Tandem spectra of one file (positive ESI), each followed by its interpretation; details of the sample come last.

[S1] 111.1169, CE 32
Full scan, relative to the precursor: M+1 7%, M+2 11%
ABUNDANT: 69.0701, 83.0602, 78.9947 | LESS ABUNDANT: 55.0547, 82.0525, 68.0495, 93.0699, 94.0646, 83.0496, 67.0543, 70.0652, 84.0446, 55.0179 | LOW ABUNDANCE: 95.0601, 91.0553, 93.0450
Precursor loses C3H6 to 69.0701, C4H8 to 55.0547. Low-mass fragments fit 69.0701 C5H9+, 67.0543 C5H7+, 55.0547 C4H7+. It comes off at 781 s.

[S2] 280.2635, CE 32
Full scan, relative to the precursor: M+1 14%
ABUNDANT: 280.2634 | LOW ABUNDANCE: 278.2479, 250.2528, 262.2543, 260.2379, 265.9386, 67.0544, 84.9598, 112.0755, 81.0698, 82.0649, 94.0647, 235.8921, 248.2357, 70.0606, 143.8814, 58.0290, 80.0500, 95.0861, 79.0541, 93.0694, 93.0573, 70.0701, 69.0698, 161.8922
Composition C18H34NO+; not identified further. It comes off at 785 s.

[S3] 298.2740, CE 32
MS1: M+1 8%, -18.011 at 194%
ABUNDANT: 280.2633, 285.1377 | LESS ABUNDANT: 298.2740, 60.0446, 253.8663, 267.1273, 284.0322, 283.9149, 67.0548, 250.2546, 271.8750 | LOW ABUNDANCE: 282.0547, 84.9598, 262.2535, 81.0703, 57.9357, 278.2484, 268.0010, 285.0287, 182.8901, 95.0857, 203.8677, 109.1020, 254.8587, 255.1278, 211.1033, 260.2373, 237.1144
Composition C18H36NO2+; not identified further. It comes off at 785 s.

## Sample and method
Organism: Homo sapiens
Instrument: Thermo Q Exactive HF-X Orbitrap
Sample: birth outcome: Live birth; clinical group: low semen quality; material: seminal plasma; seminal quality: LSQ; chromatography: Reversed phase; Acquity UPLC HSS T3 C18 (100 x 2.1mm, 1.8um)
Dataset: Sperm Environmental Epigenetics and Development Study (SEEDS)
